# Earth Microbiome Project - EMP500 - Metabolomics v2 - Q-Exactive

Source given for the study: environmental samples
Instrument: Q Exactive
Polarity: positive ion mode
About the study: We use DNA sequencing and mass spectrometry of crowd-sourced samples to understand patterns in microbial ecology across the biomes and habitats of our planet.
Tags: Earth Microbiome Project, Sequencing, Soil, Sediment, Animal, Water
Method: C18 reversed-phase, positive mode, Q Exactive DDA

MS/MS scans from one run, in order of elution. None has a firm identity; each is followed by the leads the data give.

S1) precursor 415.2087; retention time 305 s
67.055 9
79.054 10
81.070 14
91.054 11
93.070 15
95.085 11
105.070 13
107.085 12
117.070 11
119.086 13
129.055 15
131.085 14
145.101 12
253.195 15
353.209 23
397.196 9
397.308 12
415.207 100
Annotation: Peaks explained: 353.209 C21H30NaO3+, 253.195 C19H25+. Ion formula probably C22H32NaO6+. Estimated probability 0.79.

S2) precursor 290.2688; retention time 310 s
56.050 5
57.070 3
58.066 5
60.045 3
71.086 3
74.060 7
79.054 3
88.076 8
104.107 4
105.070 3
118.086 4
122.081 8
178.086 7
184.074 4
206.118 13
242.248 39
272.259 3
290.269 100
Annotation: Assigned ions: 242.248 C15H32NO+, 122.081 C4H12NO3+, 88.076 C4H10NO+, 74.060 C3H8NO+, 58.066 C3H8N+, 56.050 C3H6N+. [M]+ of C16H36NO3; a weak lead is dodecyl-hydroxy-bis(2-hydroxyethyl)azanium, CCCCCCCCCCCC[N+](O)(CCO)CCO or something close to it. Estimated probability 0.62.
Structure candidates for C16H36NO3 [M]+, most likely first: dodecyl-hydroxy-bis(2-hydroxyethyl)azanium, CCCCCCCCCCCC[N+](O)(CCO)CCO 62%; CCCCCCCCCCCC[N+](CO)(CO)CCO (in silico) 5%; other 33%

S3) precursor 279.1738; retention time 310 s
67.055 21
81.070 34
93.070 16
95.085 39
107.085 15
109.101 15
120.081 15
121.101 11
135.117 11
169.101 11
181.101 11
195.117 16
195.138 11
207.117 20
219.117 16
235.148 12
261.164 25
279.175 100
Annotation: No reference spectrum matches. Formula candidates: C12H27N2O3S+, score 0.15. Mass differences fit H2O to 261.164. Low-mass fragments fit 169.101 C13H13+, 121.101 C9H13+, 109.101 C8H13+, 107.085 C8H11+, 95.085 C7H11+, 93.070 C7H9+, 81.070 C6H9+, 67.055 C5H7+.

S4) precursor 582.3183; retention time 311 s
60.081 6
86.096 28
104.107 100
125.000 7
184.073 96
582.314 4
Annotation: Fragment formulas: 184.073 C5H15NO4P+, 104.107 C5H14NO+. Ion formula probably C30H49NO8P+. Estimated probability 0.76.

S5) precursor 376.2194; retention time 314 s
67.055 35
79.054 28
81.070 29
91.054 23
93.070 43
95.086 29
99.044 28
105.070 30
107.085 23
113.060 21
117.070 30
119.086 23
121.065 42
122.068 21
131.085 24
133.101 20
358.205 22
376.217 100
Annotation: The ion is C22H31O5+. What was isolated is the M+1 isotope of that ion. Estimated probability 0.91.

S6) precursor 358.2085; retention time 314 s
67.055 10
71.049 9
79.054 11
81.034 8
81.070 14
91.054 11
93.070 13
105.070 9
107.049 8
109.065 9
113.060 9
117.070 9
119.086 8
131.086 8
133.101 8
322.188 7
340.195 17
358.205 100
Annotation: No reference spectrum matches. Formula: undetermined. Mass differences fit 2 H2O to 322.188. Low-mass fragments fit 117.070 C9H9+, 113.060 C6H9O2+, 109.065 C7H9O+, 93.070 C7H9+, 91.054 C7H7+, 81.070 C6H9+, 79.054 C6H7+, 67.055 C5H7+.

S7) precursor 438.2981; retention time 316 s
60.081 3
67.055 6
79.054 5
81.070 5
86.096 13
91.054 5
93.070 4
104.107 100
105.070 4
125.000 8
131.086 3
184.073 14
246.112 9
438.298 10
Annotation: Tentatively the lipid LPC O-13:1 (C21H44NO6P, [M+H]+). Estimated probability 0.52.

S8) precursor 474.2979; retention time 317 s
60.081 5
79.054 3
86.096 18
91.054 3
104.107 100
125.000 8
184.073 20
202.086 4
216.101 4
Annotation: Peaks explained: 184.073 C5H15NO4P+, 104.107 C5H14NO+, 86.096 C5H12N+. Ion formula probably C24H45NO6P+. Estimated probability 0.74.

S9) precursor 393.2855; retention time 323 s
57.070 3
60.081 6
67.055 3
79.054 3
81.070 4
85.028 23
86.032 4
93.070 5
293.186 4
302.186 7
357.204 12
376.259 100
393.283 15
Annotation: Assigned ions: 376.259 C21H34N3O3+, 293.186 C16H25N2O3+, 93.070 C7H9+, 85.028 C4H5O2+, 81.070 C6H9+, 60.081 C3H10N+. [M+NH4]+ of C21H33N3O3; best candidate, uncertain: CC(C)(C)C(=O)Nc1cc(NC(=O)C(C)(C)C)cc(NC(=O)C(C)(C)C)c1. Estimated probability 0.52.
Structure candidates for C21H33N3O3 [M+NH4]+, most likely first: CC(C)(C)C(=O)Nc1cc(NC(=O)C(C)(C)C)cc(NC(=O)C(C)(C)C)c1 52%; other 48%

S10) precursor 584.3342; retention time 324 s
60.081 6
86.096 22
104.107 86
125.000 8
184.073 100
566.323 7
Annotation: Fragment formulas: 184.073 C5H15NO4P+, 104.107 C5H14NO+. Tentatively the lipid LPC 22:6;O (C30H50NO8P, [M+H]+). Estimated probability 0.59.

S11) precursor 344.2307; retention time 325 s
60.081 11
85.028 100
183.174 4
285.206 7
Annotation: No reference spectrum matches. Formula candidates: C18H31N3NaO2+, score 0.14. Low-mass fragments fit 85.028 C4H5O2+, 60.081 C3H10N+.

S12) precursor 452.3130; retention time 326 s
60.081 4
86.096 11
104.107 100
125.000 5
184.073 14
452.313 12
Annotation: Main product ions: 184.073 C5H15NO4P+, 125.000 C2H6O4P+, 104.107 C5H14NO+, 86.096 C5H12N+. Ion C22H47NO6P+, likely [M+H]+ of C22H46NO6P; structure open. Estimated probability 0.94.

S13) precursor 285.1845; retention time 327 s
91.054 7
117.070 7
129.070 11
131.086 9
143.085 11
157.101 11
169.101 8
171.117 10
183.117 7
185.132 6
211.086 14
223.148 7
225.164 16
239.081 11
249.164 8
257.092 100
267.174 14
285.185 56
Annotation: Ion formula probably C19H25O2+.

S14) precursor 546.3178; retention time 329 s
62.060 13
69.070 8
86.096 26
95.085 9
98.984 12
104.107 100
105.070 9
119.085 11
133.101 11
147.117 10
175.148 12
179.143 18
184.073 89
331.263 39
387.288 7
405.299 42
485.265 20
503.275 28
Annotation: Ion formula probably C27H49NO8P+. This scan alone may not settle the call. Estimated probability 0.59.

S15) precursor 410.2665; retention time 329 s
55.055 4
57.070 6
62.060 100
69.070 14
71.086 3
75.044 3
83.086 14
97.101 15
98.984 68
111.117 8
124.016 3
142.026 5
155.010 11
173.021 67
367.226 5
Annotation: Fragments: 173.021 C3H10O6P+, 98.984 H4O4P+, 97.101 C7H13+, 62.060 C2H8NO+. Tentatively the lipid LPE O-14:1 (C19H40NO6P, [M+H]+). Estimated probability 0.60.
